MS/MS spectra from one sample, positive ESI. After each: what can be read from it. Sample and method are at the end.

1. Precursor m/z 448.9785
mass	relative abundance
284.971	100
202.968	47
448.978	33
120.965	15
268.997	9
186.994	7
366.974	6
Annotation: Reads as inorganic or metal-containing ion. RT 0.5 min.

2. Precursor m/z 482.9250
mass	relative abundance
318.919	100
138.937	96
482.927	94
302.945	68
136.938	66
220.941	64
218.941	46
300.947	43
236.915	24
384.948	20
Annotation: Reads as inorganic or metal-containing ion. RT 0.5 min.

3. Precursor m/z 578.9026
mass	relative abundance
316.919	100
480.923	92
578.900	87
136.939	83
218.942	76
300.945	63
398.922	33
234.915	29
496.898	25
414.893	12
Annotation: Reads as inorganic or metal-containing ion. RT 0.5 min.

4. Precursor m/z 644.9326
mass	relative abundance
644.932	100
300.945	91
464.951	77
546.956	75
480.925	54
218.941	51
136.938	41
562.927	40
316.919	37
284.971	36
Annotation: Reads as inorganic or metal-containing ion. RT 0.5 min.

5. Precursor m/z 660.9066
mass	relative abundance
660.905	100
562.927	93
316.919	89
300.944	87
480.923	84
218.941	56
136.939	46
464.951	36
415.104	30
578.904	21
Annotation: Reads as inorganic or metal-containing ion. RT 0.5 min.

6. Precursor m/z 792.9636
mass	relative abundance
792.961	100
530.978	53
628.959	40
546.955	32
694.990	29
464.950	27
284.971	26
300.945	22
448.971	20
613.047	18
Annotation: Reads as salt cluster ion (C16H27O20PNa8K+). RT 0.5 min.

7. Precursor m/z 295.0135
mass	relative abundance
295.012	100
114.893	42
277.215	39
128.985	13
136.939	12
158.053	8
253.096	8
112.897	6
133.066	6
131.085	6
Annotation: Reads as inorganic or metal-containing ion. A better scan would help confirm this. RT 0.5 min.

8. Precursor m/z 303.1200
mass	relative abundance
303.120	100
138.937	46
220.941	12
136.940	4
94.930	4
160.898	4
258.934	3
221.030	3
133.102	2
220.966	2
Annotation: The ion is C15H20NaO5+. This ion alone may not settle the call. RT 0.5 min.

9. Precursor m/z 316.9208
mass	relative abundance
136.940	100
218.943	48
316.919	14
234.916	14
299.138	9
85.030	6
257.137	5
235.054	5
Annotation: Reads as salt cluster ion (C4H9O8PNaK2+). RT 0.5 min.

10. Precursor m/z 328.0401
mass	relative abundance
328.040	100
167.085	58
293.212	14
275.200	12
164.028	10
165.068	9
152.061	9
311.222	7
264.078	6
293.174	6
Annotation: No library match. Tentative formulas, best first: C14H15ClNO4S+, score 0.10. RT 0.5 min.

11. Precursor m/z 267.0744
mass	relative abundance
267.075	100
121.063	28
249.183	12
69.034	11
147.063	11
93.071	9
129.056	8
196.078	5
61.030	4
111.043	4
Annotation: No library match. No confident formula. RT 0.5 min.

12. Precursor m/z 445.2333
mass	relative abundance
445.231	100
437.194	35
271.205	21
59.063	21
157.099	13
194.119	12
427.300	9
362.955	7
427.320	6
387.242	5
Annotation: The ion is C24H33N2O6+. This ion alone may not settle the call. RT 0.6 min.

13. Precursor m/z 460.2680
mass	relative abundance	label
460.268	100	C26H38NO6+ precursor
415.210	81	C24H31O6+ loss of C2H7N
119.085	75	C9H11+
135.079	22	C9H11O+
281.137	12	C15H21O5+ loss of C11H17NO
Annotation: Tentative composition C26H38NO6+. RT 0.6 min.

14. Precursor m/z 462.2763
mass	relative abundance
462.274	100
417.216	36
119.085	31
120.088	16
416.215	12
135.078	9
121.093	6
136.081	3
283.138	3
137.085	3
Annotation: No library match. No confident formula. Neutral losses: C2H7N to 417.216. Small ions: 119.085 C9H11+. RT 0.6 min.

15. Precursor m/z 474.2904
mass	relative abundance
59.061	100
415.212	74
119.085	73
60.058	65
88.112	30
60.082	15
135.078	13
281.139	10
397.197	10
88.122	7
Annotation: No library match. No confident formula. Small ions: 88.112 C5H14N+, 59.061 C2H7N2+. RT 0.6 min.

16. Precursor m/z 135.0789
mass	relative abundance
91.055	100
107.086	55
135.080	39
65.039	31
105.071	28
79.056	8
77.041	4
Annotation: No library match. No confident formula. Small ions: 91.055 C7H7+, 65.039 C5H5+. Often a marker: 91.055 (benzyl or tropylium); isomers are possible. RT 0.6 min.

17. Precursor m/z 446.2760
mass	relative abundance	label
429.247	100	C22H37O8+ loss of NH3
446.272	18	C22H40NO8+ precursor
215.126	13	C11H19O4+
119.085	6	C9H11+
129.054	4	C6H9O3+
Annotation: [M+NH4]+ of C22H36O8; best candidate, uncertain: CC1(C)COC(=O)CCCCC(=O)OCC(C)(C)COC(=O)CCCCC(=O)OC1. RT 0.8 min.
Ranked candidates for C22H36O8 [M+NH4]+: CC1(C)COC(=O)CCCCC(=O)OCC(C)(C)COC(=O)CCCCC(=O)OC1: 0.68 | other: 0.32

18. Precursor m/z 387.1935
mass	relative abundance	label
331.130	100	C17H19N2O5+ loss of C4H8
387.193	80	C21H27N2O5+ precursor
175.015	43
275.067	12	C13H11N2O5+ loss of C8H16
370.185	7
231.077	7	C12H11N2O3+ loss of C9H16O2
314.123	5
Annotation: Tentative composition C21H27N2O5+. A better scan would help confirm this. RT 0.8 min.

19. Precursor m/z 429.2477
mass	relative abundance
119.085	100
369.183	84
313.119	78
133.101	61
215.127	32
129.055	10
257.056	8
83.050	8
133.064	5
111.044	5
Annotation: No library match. No confident formula. Small ions: 133.101 C10H13+, 119.085 C9H11+, 83.050 C5H7O+. RT 0.8 min.

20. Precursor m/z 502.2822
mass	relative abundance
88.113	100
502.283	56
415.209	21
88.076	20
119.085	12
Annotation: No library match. Tentative formulas, best first: C28H40NO7+, score 0.16. Small ions: 119.085 C9H11+, 88.113 C5H14N+, 88.076 C4H10NO+. RT 0.8 min.

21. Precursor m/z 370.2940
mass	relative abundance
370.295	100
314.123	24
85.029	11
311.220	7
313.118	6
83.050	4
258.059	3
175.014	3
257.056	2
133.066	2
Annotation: The ion is C21H40NO4+. RT 0.8 min.

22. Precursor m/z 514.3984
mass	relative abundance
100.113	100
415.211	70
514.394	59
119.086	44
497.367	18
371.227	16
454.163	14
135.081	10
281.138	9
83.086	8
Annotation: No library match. No confident formula. Small ions: 135.081 C9H11O+, 119.086 C9H11+, 100.113 C6H14N+, 83.086 C6H11+. RT 0.9 min.

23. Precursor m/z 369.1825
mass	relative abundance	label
313.118	100	C17H17N2O4+ loss of C4H8
369.181	60	C21H25N2O4+ precursor
257.056	14	C13H9N2O4+ loss of C8H16
83.050	13	C5H7O+
175.015	6
173.095	6	C12H13O+ loss of C9H12N2O3
133.064	5	C9H9O+
Annotation: Tentative composition C21H25N2O4+. RT 0.9 min.

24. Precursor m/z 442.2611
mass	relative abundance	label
442.259	100	C26H36NO5+ precursor
119.084	40	C9H11+
397.201	17	C24H29O5+ loss of C2H7N
100.112	10	C6H14N+
263.130	9	C18H17NO+•
407.348	7
437.195	5
135.079	4
88.113	3	C5H14N+
83.086	3	C6H11+
Annotation: Tentative composition C26H36NO5+. RT 0.9 min.

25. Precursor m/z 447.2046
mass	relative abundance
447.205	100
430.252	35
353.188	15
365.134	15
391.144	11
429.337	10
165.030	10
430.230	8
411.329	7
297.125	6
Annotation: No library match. No confident formula. Neutral losses: C4H8 to 391.144. RT 0.9 min.

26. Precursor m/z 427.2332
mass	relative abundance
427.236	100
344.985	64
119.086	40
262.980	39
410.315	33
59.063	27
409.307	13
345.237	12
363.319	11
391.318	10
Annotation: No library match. No confident formula. Small ions: 119.086 C9H11+. RT 0.9 min.

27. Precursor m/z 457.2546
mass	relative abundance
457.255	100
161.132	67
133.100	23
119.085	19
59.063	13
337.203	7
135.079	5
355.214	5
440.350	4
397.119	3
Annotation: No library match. No confident formula. Small ions: 161.132 C12H17+, 119.085 C9H11+. RT 0.9 min.

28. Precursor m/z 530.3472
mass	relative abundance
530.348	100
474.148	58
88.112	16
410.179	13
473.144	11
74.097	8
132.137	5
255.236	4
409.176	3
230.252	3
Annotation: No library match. No confident formula. Small ions: 132.137 C7H18NO+, 88.112 C5H14N+, 74.097 C4H12N+. RT 0.9 min.

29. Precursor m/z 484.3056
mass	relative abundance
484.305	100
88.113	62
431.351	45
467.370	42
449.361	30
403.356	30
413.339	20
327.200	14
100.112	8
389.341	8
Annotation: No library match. No confident formula. Small ions: 100.112 C6H14N+, 88.113 C5H14N+. RT 1.0 min.

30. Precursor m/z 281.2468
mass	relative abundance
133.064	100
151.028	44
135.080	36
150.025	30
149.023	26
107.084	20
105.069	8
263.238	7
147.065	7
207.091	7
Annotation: Tentative composition C18H33O2+. This ion alone may not settle the call. RT 1.0 min.

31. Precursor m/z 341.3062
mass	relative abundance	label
281.246	100	C18H33O2+ loss of C3H8O
299.258	81	C18H35O3+ loss of C3H6
341.305	70	C21H41O3+ precursor
263.236	31	C18H31O+ loss of C3H10O2
245.226	22	C18H29+ loss of C3H12O3
253.252	16	C17H33O+ loss of C4H8O2
301.138	10
151.111	9	C10H15O+ loss of C11H26O2
235.243	9	C17H31+ loss of C4H10O3
121.100	9	C9H13+
Annotation: Likely formula C21H40O3 ([M+H]+, ion C21H41O3+). RT 1.0 min.

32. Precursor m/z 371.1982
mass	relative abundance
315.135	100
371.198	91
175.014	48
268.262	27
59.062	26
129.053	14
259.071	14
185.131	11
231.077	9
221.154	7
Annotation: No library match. No confident formula. Neutral losses: C4H8 to 315.135. RT 1.0 min.

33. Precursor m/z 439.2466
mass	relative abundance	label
119.085	100	C9H11+
439.248	61	C27H35O5+ precursor
261.112	40	C15H17O4+ loss of C12H18O
133.064	20	C9H9O+
403.310	8
421.327	7
240.158	6
305.179	5
Annotation: Tentative composition C27H35O5+. RT 1.0 min.

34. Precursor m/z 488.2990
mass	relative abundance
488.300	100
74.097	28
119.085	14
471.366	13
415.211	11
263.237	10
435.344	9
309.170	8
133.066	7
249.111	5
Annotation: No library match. No confident formula. Small ions: 119.085 C9H11+, 74.097 C4H12N+. RT 1.0 min.

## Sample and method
Preparation in this study: Serum lipid extraction.
Study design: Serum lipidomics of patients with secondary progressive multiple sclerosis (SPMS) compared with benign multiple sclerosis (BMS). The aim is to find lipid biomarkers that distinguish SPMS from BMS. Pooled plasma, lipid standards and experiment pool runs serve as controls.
Sample metadata: method: LC-QTOF positive mode; run type: pooled QC
Study: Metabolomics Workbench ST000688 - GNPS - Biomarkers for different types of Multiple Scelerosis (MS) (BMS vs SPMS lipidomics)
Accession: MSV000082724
